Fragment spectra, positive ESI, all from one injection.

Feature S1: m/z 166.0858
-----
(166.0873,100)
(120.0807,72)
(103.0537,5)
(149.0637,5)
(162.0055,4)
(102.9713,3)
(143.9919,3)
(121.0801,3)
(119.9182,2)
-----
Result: Mass differences fit CH2O2 to 120.0807. Likely Phenylalanine, NC(Cc1ccccc1)C(=O)O (C9H11NO2, [M+H]+). A better scan would help confirm this. Estimated probability 0.76. Retention 46 s.
Candidates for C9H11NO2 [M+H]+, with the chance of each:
- Phenylalanine, NC(Cc1ccccc1)C(=O)O 0.76
- something else 0.24

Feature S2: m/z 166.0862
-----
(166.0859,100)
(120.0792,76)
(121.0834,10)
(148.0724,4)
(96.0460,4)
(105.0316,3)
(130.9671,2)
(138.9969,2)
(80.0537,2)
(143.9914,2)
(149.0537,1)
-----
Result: Ion formula probably C9H12NO2+. A better scan would help confirm this. Retention 47 s.

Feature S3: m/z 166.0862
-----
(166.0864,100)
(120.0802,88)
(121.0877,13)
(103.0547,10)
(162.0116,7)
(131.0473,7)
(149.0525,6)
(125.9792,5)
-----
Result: Mass differences fit CH2O2 to 120.0802. Likely Phenylalanine, NC(Cc1ccccc1)C(=O)O (C9H11NO2, [M+H]+). Estimated probability 0.73. Retention 48 s.
Candidates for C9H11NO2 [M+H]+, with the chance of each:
- Phenylalanine, NC(Cc1ccccc1)C(=O)O 0.73
- something else 0.27

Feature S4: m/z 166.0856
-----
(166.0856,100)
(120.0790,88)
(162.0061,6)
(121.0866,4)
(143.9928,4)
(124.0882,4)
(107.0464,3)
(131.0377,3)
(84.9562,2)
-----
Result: Mass differences fit CH2O2 to 120.0790. Ion formula probably C9H12NO2+. A better scan would help confirm this. Retention 49 s.

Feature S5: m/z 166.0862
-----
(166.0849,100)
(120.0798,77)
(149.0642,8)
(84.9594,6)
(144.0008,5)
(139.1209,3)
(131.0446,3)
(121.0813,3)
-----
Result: Mass differences fit CH2O2 to 120.0798. Likely Phenylalanine, NC(Cc1ccccc1)C(=O)O (C9H11NO2, [M+H]+). A better scan would help confirm this. Estimated probability 0.83. Retention 50 s.
Candidates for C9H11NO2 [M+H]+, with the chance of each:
- Phenylalanine, NC(Cc1ccccc1)C(=O)O 0.83
- something else 0.17

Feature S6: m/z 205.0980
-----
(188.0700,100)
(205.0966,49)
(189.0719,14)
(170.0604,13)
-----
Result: Mass differences fit H2O + NH3 to 170.0604. Likely Tryptophan, NC(Cc1c[nH]c2ccccc12)C(=O)O (C11H12N2O2, [M+H]+). Likely class: Indoles and derivatives. Estimated probability 0.78. Retention 104 s.
Candidates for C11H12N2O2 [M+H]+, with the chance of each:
- Tryptophan, NC(Cc1c[nH]c2ccccc12)C(=O)O 0.78
- something else 0.22

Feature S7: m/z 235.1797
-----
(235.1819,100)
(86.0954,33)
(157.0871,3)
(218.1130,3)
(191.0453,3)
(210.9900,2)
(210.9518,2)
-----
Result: Likely formula C14H22N2O ([M+H]+, ion C14H23N2O+). Likely class: Benzene and substituted derivatives. Estimated probability 0.85. Retention 150 s.

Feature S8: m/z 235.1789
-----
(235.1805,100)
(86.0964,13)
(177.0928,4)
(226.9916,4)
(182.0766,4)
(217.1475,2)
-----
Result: Ion formula probably C14H23N2O+. Estimated probability 0.53. Retention 151 s.

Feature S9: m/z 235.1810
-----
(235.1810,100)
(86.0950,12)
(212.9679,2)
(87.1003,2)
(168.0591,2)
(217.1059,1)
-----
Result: Ion formula C14H23N2O+; adduct and structure open. A better scan would help confirm this. Retention 151 s.

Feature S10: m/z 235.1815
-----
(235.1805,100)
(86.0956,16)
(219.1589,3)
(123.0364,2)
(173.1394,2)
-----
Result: Ion formula probably C14H23N2O+. Estimated probability 0.64. Retention 152 s.

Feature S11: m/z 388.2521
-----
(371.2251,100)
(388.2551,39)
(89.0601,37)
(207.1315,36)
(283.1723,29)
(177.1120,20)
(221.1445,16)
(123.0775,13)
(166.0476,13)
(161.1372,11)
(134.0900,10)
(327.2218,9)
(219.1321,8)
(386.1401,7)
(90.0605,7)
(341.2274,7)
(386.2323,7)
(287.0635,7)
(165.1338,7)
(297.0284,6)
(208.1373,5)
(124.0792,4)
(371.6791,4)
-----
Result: Mass differences fit NH3 to 371.2251. Likely Octaethylene glycol, OCCOCCOCCOCCOCCOCCOCCOCCO (C16H34O9, [M+NH4]+). A better scan would help confirm this. Estimated probability 0.84. Retention 158 s.
Candidates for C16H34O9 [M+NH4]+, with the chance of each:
- Octaethylene glycol, OCCOCCOCCOCCOCCOCCOCCOCCO 0.84
- something else 0.16

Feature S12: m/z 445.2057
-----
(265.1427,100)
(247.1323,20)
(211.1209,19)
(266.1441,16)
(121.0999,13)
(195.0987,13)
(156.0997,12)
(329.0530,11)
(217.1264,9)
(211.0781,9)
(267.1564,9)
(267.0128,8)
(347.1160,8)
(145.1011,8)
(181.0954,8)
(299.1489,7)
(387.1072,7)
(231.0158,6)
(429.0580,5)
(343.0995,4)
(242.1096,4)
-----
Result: Mass differences fit C6H12O6 to 265.1427, C12H20O10 to 121.0999. Likely dihydrophaseic acid 4-O-glucoside, CC(C=CC1(O)C2(C)COC1(C)CC(OC1OC(CO)C(O)C(O)C1O)C2)=CC(=O)O or a close isomer (C21H32O10, [M+H]+). Estimated probability 0.81. Retention 160 s.
Candidates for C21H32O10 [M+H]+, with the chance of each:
- dihydrophaseic acid 4-O-glucoside, CC(C=CC1(O)C2(C)COC1(C)CC(OC1OC(CO)C(O)C(O)C1O)C2)=CC(=O)O 0.81
- something else 0.19

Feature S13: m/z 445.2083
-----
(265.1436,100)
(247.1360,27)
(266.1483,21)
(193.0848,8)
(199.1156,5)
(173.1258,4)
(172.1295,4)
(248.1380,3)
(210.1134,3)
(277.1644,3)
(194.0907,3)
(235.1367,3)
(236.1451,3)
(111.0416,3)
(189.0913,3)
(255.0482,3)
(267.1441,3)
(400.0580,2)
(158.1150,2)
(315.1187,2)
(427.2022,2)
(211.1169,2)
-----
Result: Mass differences fit C6H12O6 to 265.1436. [M+H]+ of C21H32O10; a weak lead is dihydrophaseic acid 4-O-glucoside, CC(C=CC1(O)C2(C)COC1(C)CC(OC1OC(CO)C(O)C(O)C1O)C2)=CC(=O)O or something close to it. A better scan would help confirm this. Estimated probability 0.54. Retention 162 s.
Candidates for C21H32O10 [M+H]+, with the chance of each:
- dihydrophaseic acid 4-O-glucoside, CC(C=CC1(O)C2(C)COC1(C)CC(OC1OC(CO)C(O)C(O)C1O)C2)=CC(=O)O 0.47
- something else 0.53

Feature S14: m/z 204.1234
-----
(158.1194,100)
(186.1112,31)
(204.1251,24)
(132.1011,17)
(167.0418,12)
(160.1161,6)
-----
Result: Ion formula C9H18NO4+; adduct and structure open. Retention 166 s.

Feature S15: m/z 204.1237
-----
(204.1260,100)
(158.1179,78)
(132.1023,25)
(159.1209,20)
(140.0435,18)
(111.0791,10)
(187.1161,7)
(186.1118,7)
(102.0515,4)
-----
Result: Mass differences fit CH2O2 to 158.1179. Candidate ion formulas, none certain: C9H18NO4+ (score 0.96, explains 59%). If right, neutral C9H17NO4, [M+H]+. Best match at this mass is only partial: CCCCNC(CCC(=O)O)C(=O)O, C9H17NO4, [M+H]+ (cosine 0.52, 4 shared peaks). Retention 166 s.

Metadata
Species: Homo sapiens
Acquired on: maXis
Preparation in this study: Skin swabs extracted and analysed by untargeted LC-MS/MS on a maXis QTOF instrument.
Sample metadata: material: skin swab; clinical group: healthy
Project: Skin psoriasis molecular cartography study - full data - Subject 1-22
